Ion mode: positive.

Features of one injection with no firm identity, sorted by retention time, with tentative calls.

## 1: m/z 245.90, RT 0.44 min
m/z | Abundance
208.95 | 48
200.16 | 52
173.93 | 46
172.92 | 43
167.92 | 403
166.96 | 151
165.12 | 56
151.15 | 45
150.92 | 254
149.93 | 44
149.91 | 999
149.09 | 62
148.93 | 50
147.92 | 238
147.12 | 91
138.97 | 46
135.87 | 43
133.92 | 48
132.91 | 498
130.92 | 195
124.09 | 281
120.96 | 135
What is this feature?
Likely inorganic or metal-containing ion.

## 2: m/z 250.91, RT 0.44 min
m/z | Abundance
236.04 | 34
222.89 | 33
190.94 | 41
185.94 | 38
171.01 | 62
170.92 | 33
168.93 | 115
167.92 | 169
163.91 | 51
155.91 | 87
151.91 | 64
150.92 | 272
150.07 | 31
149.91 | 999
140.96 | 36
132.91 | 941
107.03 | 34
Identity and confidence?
Likely inorganic or metal-containing ion.

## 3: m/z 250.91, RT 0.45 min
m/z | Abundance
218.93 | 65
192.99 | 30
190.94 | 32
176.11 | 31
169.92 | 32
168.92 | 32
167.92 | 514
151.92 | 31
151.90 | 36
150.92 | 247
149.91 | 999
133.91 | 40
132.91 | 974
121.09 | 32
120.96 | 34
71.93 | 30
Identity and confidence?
Likely inorganic or metal-containing ion.

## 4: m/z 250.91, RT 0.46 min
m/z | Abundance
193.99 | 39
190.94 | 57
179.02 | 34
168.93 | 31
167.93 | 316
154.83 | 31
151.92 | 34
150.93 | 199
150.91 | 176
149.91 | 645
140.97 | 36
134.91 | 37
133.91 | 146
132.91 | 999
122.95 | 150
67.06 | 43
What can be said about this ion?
Likely inorganic or metal-containing ion.

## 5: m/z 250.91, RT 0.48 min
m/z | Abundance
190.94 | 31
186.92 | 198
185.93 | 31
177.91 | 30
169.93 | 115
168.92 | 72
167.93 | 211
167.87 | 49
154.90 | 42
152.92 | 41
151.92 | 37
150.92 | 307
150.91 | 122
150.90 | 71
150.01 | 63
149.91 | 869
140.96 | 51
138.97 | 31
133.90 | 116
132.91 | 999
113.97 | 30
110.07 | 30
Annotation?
Likely inorganic or metal-containing ion.

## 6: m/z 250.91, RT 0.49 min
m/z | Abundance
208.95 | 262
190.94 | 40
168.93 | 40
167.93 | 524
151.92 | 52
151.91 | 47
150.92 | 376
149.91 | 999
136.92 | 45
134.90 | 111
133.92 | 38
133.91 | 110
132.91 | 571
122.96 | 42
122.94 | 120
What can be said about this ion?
Likely inorganic or metal-containing ion.

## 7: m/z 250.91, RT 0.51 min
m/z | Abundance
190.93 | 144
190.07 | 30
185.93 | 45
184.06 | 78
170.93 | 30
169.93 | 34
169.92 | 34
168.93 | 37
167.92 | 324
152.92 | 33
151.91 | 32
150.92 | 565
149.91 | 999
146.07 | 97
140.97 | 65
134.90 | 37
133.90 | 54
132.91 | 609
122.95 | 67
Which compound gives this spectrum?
Likely inorganic or metal-containing ion.

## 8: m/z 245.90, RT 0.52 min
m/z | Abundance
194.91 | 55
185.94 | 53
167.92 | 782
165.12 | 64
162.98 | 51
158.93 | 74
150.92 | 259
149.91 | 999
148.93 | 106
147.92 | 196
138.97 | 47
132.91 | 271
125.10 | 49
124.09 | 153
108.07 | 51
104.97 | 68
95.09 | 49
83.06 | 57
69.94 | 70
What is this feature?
Likely inorganic or metal-containing ion.

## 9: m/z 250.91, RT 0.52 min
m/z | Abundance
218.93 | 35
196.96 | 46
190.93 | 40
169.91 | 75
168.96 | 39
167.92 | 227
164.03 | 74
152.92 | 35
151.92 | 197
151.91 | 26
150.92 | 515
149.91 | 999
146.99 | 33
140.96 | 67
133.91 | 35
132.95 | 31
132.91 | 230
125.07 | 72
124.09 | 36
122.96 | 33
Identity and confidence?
Likely inorganic or metal-containing ion. This scan alone may not settle the call.

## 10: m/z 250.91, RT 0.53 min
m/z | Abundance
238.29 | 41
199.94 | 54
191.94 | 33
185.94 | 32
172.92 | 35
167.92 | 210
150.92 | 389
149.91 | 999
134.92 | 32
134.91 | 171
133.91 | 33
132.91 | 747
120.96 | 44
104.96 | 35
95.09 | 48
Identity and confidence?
Likely inorganic or metal-containing ion.

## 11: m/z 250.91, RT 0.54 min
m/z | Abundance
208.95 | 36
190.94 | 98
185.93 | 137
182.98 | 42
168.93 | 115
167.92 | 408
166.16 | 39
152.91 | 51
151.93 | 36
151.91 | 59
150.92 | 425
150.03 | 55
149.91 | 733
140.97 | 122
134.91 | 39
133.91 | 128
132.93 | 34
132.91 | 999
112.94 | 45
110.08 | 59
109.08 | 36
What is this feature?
Likely inorganic or metal-containing ion.

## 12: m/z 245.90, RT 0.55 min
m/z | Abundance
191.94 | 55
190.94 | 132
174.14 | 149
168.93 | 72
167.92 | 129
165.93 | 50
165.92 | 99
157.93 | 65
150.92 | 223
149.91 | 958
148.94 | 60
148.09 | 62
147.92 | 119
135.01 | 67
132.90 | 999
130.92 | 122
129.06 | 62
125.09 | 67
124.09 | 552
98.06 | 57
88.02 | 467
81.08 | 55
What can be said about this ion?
Likely inorganic or metal-containing ion.

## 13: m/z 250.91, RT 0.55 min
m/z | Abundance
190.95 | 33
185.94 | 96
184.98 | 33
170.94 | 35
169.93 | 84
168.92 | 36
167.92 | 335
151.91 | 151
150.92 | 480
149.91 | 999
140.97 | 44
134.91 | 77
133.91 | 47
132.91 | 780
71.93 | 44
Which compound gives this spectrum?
Likely inorganic or metal-containing ion.

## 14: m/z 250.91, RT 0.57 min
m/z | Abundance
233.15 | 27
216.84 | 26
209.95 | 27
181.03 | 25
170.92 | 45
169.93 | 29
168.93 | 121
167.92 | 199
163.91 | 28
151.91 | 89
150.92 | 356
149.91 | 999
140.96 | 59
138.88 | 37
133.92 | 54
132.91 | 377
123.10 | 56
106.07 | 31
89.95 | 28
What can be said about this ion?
Likely inorganic or metal-containing ion.

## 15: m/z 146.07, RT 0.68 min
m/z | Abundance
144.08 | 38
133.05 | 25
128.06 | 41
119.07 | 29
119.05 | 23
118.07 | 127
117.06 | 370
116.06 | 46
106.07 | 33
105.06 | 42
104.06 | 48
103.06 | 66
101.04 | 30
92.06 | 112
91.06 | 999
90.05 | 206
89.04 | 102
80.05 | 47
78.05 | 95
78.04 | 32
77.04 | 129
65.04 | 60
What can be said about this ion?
Ion formula probably C6H12NOS+. This spectrum alone may not be enough to confirm it.

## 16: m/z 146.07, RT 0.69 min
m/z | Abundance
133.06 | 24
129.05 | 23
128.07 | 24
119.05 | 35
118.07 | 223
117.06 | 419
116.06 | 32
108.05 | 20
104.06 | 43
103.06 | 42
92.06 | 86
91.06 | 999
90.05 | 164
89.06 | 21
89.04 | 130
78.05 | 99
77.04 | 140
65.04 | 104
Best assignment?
Ion formula probably C6H12NOS+. This spectrum alone may not be enough to confirm it.

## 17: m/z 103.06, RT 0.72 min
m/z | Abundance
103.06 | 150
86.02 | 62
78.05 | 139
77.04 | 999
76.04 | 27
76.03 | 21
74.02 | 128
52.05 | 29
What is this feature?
C5H11S+; most likely C5H10S as [M+H]+. No structure assigned.
Ranked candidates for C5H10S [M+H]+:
  Cyclopentanethiol, SC1CCCC1: 0.22
  C#CS(C)(C)C: 0.03
  none of these: 0.75

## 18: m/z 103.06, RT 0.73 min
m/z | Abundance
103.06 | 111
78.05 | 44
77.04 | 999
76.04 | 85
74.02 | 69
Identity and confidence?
C5H11S+; most likely C5H10S as [M+H]+. No structure assigned.
Ranked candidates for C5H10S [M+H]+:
  Cyclopentanethiol, SC1CCCC1: 0.22
  C#CS(C)(C)C: 0.03
  none of these: 0.75

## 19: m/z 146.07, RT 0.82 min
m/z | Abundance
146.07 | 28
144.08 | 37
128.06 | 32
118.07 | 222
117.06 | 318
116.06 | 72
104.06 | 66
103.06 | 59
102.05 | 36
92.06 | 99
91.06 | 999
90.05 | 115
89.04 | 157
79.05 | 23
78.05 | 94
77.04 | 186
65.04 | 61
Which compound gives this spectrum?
Ion formula probably C6H12NOS+. This spectrum alone may not be enough to confirm it.

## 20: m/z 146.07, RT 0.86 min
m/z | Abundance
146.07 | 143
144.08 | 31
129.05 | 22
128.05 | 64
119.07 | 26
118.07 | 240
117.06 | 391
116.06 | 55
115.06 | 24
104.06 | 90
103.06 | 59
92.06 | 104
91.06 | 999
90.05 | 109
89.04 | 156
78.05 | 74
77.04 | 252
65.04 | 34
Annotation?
Ion formula probably C6H12NOS+. This spectrum alone may not be enough to confirm it.

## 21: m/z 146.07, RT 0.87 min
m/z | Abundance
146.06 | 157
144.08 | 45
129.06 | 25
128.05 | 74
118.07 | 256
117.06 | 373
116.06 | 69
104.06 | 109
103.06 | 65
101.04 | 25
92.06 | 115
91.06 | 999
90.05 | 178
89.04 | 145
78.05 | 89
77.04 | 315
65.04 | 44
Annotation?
Ion formula probably C6H12NOS+. This spectrum alone may not be enough to confirm it.

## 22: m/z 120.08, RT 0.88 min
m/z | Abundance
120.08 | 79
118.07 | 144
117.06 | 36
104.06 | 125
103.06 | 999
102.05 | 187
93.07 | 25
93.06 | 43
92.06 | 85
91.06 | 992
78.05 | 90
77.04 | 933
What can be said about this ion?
The ion is C5H14NS+. This scan alone may not settle the call.
